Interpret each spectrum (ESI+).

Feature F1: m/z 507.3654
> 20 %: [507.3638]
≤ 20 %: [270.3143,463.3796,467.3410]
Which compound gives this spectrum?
Ion formula probably C28H52NaO6+. This scan alone may not settle the call. Retention time: 618 s.

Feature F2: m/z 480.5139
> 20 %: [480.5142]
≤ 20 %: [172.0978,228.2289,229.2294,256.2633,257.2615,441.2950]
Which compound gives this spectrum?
The ion is C32H66NO+. This scan alone may not settle the call. Retention time: 632 s.

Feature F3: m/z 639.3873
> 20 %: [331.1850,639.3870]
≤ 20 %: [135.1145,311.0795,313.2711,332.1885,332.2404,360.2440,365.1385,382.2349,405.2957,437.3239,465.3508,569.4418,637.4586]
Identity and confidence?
The ion is C36H56NaO8+. This scan alone may not settle the call. Retention time: 656 s.

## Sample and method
Sample origin: Cyanobacteria
MS platform: maXis
Data set: Cyanobacteria Plate 32 33 34
